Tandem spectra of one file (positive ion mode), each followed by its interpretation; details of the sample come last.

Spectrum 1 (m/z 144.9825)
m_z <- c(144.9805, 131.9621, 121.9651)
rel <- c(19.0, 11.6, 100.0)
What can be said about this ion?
Reads as inorganic or metal-containing ion. (p = 0.80). Retention time: 567 s.

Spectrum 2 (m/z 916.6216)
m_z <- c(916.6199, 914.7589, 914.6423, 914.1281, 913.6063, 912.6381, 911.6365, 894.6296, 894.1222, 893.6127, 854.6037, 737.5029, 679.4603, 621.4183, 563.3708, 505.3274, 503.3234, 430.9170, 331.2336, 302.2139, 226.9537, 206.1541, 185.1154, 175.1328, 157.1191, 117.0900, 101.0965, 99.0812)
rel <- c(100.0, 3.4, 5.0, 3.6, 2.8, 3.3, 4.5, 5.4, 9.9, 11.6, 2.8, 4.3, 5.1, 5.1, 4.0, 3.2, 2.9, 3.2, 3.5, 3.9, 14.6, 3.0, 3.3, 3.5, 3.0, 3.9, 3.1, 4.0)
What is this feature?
By mass alone: 101.0965 C6H13O+, 99.0812 C6H11O+. Retention time: 571 s.

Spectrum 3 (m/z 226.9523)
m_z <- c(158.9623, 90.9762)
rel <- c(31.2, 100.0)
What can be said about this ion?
Reads as salt cluster ion (C3HO4F3Na3+). (p = 0.97). Retention time: 571 s.

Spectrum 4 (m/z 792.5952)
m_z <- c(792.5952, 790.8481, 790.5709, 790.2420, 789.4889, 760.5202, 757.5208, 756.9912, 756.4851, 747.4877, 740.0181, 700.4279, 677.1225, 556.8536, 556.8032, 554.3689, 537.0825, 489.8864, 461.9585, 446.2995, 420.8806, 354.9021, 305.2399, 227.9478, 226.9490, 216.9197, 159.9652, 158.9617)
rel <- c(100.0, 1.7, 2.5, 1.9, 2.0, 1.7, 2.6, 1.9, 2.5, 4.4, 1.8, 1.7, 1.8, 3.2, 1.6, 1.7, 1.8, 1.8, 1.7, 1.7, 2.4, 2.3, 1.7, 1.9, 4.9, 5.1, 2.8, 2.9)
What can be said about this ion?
Ion formula C44H83NNaO9+; adduct and structure open. Another ion of the same compound would help confirm this. Retention time: 578 s.

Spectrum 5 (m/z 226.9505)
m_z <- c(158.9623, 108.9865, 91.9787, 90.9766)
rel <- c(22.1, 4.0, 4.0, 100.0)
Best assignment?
Reads as inorganic or metal-containing ion. (p = 0.80). Retention time: 579 s.

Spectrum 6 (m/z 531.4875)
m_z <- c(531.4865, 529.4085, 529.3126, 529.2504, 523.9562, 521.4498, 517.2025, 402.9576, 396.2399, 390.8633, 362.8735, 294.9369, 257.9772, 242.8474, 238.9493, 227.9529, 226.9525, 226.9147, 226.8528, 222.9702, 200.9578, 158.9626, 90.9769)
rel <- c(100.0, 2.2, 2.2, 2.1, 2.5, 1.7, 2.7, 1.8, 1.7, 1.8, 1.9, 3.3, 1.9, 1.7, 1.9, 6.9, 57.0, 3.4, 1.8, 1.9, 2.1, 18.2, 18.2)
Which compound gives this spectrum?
Ion formula probably C32H64N2NaO2+. Another ion of the same compound would help confirm this. Retention time: 581 s.

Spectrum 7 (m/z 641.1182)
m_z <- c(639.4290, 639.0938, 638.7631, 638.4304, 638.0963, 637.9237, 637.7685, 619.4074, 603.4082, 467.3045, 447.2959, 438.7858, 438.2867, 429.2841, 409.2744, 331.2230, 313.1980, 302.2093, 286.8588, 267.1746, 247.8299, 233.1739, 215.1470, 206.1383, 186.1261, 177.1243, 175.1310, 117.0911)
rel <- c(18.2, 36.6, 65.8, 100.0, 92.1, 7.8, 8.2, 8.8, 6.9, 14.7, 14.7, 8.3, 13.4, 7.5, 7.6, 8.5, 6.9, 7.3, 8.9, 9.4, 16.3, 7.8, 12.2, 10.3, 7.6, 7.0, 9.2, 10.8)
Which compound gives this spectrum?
By mass alone: 117.0911 C6H13O2+. Retention time: 583 s.

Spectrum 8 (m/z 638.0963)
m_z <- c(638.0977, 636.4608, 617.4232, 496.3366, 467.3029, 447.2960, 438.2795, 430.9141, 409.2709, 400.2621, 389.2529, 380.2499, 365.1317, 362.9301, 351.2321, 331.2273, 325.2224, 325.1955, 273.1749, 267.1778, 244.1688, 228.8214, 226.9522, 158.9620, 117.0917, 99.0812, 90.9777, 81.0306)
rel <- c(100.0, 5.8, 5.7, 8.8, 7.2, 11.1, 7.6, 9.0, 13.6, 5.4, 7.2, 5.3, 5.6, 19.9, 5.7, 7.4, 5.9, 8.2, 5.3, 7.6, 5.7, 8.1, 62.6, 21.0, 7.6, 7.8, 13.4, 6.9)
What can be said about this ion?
By mass alone: 117.0917 C6H13O2+, 99.0812 C6H11O+. Retention time: 583 s.

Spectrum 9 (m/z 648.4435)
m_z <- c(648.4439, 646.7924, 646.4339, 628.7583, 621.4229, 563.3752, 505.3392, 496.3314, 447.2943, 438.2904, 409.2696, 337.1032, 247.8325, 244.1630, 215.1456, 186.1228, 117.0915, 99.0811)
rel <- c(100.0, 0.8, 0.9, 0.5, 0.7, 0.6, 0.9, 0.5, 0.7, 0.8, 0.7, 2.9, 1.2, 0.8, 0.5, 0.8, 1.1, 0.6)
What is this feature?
By mass alone: 117.0915 C6H13O2+, 99.0811 C6H11O+. Retention time: 584 s.

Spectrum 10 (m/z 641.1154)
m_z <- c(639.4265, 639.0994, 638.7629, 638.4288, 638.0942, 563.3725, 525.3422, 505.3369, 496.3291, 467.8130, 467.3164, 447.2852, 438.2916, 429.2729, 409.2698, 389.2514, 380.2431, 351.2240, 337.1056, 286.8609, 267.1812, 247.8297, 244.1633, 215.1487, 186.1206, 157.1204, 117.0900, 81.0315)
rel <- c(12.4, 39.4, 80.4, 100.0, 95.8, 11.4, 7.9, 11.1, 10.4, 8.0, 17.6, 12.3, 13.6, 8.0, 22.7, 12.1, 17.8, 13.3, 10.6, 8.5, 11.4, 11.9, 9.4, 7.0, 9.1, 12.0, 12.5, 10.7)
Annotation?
Ion formula probably C30H25O16+. A better scan would help confirm this. Some main peaks are unassigned, so the spectrum may be mixed. Retention time: 584 s.

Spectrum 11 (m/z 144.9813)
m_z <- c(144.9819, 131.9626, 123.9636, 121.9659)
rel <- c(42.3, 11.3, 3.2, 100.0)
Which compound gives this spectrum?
Reads as inorganic or metal-containing ion. (p = 0.80). Retention time: 588 s.

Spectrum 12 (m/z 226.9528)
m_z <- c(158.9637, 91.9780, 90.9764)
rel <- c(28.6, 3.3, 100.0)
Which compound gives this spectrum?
Reads as salt cluster ion (C3HO4F3Na3+). (p = 0.97). Retention time: 590 s.

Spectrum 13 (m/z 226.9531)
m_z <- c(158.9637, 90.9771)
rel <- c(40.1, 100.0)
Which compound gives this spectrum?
Reads as salt cluster ion (C3HO4F3Na3+). (p = 0.97). Retention time: 593 s.

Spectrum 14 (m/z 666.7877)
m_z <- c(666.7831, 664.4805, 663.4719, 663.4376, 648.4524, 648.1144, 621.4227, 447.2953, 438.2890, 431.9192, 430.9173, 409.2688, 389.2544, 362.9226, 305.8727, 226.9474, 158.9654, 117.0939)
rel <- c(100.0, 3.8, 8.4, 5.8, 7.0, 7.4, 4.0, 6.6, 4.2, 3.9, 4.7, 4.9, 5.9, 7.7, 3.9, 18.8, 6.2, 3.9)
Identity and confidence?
Reads as inorganic or metal-containing ion. A better scan would help confirm this. (p = 0.78). Retention time: 595 s.

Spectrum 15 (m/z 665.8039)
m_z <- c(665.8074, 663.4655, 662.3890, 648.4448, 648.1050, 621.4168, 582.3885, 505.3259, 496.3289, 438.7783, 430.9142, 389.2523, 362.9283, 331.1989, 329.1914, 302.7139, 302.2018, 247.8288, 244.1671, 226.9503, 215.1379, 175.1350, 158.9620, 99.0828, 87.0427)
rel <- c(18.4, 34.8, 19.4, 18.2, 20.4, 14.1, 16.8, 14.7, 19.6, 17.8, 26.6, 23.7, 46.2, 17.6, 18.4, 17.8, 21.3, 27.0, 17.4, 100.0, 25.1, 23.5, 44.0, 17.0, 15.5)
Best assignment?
Reads as inorganic or metal-containing ion. A better scan would help confirm this. (p = 0.78). Retention time: 595 s.

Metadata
Sample origin: Homo sapiens
MS platform: maXis
Preparation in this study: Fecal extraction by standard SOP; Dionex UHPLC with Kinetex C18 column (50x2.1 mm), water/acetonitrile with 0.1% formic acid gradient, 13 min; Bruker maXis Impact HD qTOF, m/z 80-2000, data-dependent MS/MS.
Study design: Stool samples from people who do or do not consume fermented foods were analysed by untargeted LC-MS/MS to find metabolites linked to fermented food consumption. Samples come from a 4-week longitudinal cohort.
Sample: material: feces
Title: Danone fermentation study
Tags: fecal, fermentation, fermented foods
